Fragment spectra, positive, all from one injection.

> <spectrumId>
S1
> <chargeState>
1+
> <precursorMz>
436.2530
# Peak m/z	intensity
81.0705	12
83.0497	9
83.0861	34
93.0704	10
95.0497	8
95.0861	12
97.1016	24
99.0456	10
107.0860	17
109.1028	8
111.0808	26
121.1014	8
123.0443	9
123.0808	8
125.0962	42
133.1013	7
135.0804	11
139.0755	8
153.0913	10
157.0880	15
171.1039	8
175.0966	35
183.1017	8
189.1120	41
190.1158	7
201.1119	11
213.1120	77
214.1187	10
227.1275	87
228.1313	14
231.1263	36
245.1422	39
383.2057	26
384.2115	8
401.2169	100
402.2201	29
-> Mass differences fit H2O + NH3 to 401.2169. Fragment formulas: 401.2169 C20H33O8+, 227.1275 C12H19O4+, 213.1120 C11H17O4+, 189.1120 C9H17O4+. Ion formula probably C20H38NO9+. (p = 0.85). Eluted at 3.9 min.

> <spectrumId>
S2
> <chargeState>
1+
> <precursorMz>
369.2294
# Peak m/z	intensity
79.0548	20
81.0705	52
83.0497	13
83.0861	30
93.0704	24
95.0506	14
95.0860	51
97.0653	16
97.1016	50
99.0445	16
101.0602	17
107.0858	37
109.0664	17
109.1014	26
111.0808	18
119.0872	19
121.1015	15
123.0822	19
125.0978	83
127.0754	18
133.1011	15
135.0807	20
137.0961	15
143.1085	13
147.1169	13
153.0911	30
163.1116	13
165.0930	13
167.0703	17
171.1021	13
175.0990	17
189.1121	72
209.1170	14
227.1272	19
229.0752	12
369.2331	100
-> By mass alone: 107.0858 C8H11+, 97.1016 C7H13+, 95.0860 C7H11+, 83.0861 C6H11+, 81.0705 C6H9+. Eluted at 3.8 min.

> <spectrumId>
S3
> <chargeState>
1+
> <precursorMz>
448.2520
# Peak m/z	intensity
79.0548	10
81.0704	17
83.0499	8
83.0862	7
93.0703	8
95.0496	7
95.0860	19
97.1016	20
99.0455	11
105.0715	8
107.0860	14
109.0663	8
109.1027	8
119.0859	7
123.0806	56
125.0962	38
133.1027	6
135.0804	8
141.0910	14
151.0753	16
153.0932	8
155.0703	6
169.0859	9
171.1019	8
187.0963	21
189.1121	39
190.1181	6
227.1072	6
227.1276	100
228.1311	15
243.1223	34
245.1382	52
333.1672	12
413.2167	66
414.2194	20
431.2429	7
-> Mass differences fit H2O + NH3 to 413.2167. Main product ions: 413.2167 C21H33O8+, 245.1382 C12H21O5+, 227.1276 C12H19O4+. Ion formula probably C21H38NO9+. Eluted at 3.8 min.

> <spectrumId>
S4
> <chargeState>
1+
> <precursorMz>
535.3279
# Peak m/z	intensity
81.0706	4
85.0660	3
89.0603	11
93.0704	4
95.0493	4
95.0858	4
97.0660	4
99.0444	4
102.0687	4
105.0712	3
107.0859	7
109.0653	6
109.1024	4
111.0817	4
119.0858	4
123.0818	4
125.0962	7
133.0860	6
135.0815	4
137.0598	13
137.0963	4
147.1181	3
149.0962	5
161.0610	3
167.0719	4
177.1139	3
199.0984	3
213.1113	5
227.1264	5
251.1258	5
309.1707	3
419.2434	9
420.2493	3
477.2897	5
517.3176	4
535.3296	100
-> Mass differences fit H2O to 517.3176. By mass alone: 109.0653 C7H9O+, 107.0859 C8H11+, 99.0444 C5H7O2+, 93.0704 C7H9+, 89.0603 C4H9O2+. Possible markers: 89.0603 (polyethylene glycol unit). Eluted at 3.9 min.

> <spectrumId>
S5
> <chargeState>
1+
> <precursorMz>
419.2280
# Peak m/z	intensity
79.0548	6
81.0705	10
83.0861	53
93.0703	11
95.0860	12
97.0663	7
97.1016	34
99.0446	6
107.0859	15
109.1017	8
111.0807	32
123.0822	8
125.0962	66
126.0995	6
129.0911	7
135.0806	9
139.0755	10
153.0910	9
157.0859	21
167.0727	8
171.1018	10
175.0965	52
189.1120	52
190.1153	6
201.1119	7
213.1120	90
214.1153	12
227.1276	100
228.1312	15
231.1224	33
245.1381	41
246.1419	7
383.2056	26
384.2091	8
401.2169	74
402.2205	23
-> Mass differences fit H2O to 401.2169. Main product ions: 401.2169 C20H33O8+, 227.1276 C12H19O4+, 213.1120 C11H17O4+, 189.1120 C9H17O4+, 175.0965 C8H15O4+, 83.0861 C6H11+. Ion formula probably C20H35O9+. Eluted at 3.8 min.

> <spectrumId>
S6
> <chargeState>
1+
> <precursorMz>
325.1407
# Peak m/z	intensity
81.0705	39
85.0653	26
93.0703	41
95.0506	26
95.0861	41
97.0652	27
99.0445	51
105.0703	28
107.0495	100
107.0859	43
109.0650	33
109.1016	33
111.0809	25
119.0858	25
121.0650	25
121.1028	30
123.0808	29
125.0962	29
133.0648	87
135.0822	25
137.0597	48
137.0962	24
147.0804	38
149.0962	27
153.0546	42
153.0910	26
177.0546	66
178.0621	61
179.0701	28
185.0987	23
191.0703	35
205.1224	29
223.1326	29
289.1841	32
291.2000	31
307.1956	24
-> By mass alone: 107.0859 C8H11+, 107.0495 C7H7O+, 99.0445 C5H7O2+, 95.0861 C7H11+, 93.0703 C7H9+. Candidate ion formulas, none certain: C13H26O7P+, score 0.59; C18H22NaO4+, score 0.17. If right, neutral C13H25O7P, [M+H]+. Eluted at 3.7 min.

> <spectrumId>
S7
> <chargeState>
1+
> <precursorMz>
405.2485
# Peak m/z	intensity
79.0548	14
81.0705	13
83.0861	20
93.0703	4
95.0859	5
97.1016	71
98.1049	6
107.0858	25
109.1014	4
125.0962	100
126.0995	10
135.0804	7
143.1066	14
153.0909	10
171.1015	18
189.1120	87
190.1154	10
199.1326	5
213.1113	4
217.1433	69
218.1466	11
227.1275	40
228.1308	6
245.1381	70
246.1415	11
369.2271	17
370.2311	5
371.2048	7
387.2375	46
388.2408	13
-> Mass differences fit H2O to 387.2375, 2 H2O to 369.2271. Fragment formulas: 387.2375 C20H35O7+, 245.1381 C12H21O5+, 227.1275 C12H19O4+, 217.1433 C11H21O4+, 189.1120 C9H17O4+, 97.1016 C7H13+. Ion formula probably C20H37O8+. Eluted at 3.8 min.

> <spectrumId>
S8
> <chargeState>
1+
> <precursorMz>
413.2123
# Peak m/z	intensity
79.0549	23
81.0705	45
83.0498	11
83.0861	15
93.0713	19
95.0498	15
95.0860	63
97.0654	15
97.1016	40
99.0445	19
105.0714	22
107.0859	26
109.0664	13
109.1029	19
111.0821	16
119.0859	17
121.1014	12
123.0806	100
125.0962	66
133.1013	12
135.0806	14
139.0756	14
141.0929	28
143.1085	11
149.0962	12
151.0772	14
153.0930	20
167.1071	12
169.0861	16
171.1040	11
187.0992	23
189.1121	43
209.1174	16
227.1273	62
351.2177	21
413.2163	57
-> By mass alone: 107.0859 C8H11+, 97.1016 C7H13+, 95.0860 C7H11+, 81.0705 C6H9+, 79.0549 C6H7+. Eluted at 3.8 min.

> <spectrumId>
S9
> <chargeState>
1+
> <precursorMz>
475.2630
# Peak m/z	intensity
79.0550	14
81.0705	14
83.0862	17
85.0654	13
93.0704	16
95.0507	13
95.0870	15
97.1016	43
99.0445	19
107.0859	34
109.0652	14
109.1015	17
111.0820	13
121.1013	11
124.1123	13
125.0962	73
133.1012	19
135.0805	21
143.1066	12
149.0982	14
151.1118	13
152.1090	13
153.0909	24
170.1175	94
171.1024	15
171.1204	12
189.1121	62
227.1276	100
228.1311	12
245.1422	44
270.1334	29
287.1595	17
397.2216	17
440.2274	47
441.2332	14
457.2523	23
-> Mass differences fit H2O to 457.2523, H2O + NH3 to 440.2274. By mass alone: 133.1012 C10H13+, 107.0859 C8H11+, 99.0445 C5H7O2+, 97.1016 C7H13+, 83.0862 C6H11+. Candidate ion formulas, none certain: C22H39N2O9+, score 0.20; C26H39N2O4S+, score 0.15. Eluted at 3.8 min.

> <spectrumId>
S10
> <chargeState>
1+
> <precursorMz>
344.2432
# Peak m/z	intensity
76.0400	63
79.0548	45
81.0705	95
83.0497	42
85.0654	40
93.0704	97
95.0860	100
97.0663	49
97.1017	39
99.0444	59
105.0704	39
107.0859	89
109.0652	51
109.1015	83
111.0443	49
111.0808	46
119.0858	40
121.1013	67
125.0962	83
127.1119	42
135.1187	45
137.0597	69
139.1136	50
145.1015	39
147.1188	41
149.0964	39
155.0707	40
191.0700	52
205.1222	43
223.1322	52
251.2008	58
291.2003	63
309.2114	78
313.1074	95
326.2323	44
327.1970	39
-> Mass differences fit H2O to 326.2323. Composition C18H34NO5+; not identified further. This scan alone may not settle the call. (p = 0.94). Eluted at 3.8 min.

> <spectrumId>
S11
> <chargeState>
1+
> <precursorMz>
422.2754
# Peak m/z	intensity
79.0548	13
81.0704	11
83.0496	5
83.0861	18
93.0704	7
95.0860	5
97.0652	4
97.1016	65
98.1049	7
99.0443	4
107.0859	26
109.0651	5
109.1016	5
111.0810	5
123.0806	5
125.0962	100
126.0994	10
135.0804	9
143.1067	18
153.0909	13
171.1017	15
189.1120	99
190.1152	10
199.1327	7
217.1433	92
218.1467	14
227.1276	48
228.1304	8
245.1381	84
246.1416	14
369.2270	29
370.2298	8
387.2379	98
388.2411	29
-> Mass differences fit H2O + NH3 to 387.2379. Fragments: 387.2379 C20H35O7+, 217.1433 C11H21O4+, 189.1120 C9H17O4+. Ion formula probably C20H40NO8+. Eluted at 3.8 min.

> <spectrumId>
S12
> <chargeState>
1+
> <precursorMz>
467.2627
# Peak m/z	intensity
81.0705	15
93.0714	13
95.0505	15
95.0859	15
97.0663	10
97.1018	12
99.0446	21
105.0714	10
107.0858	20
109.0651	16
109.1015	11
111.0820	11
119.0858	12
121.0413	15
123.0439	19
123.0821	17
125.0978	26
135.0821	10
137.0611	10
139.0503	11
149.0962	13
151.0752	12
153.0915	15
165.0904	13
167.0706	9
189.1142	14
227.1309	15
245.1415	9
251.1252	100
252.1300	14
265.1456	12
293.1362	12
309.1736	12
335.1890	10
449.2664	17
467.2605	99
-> By mass alone: 109.0651 C7H9O+, 107.0858 C8H11+, 99.0446 C5H7O2+, 95.0859 C7H11+, 81.0705 C6H9+. Eluted at 3.7 min.

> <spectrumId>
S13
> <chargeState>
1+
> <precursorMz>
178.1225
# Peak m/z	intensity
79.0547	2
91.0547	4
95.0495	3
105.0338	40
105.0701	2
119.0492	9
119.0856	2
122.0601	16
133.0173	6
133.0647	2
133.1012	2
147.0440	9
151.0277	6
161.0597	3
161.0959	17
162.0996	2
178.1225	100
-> Mass differences fit NH3 to 161.0959, C4H8 to 122.0601, C3H9N to 119.0492. Assigned ions: 161.0959 C11H13O+, 122.0601 C7H8NO+, 119.0492 C8H7O+, 105.0338 C7H5O+, 95.0495 C6H7O+, 91.0547 C7H7+. Ion C11H16NO+, likely [M+H]+ of C11H15NO; structure open. (p = 0.84). Eluted at 3.7 min.

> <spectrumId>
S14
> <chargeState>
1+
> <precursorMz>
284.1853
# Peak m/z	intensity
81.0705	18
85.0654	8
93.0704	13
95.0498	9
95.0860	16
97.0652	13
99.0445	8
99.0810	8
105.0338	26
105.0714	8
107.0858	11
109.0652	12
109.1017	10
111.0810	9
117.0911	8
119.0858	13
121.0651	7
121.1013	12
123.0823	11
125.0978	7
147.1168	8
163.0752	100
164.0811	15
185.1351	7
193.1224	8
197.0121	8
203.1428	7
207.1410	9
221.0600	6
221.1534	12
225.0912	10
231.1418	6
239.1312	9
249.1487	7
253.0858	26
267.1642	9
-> Ion formula probably C15H26NO4+. Some main peaks are unassigned, so the spectrum may be mixed. Eluted at 3.8 min.

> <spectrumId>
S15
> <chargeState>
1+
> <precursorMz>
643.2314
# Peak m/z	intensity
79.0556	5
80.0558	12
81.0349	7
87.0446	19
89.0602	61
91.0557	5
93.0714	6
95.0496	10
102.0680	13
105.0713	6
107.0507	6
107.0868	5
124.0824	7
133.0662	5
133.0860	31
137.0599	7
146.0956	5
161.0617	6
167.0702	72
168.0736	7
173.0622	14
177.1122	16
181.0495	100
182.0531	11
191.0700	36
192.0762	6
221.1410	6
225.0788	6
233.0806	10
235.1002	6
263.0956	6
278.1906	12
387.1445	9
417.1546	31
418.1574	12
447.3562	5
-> By mass alone: 95.0496 C6H7O+, 89.0602 C4H9O2+, 87.0446 C4H7O2+. Possible markers: 89.0602 (polyethylene glycol unit). Eluted at 3.8 min.

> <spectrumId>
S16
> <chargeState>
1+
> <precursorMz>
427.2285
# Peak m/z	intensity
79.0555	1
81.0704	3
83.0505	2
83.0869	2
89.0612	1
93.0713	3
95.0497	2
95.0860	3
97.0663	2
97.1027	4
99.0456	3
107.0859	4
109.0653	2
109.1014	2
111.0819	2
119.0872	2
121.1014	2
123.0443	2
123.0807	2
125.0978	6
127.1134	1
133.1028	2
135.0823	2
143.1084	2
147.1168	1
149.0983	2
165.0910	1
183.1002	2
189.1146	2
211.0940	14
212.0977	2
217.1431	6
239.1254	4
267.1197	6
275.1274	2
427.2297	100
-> Ion formula probably C20H36NaO8+. Eluted at 3.8 min.

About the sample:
Source given for the study: environmental samples
Mass spectrometer: Q-Exactive
Preparation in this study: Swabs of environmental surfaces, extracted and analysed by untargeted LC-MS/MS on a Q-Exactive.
This injection: material: environmental swab; setting: human habitat
Project: MS Human Habitat Group 2
MassIVE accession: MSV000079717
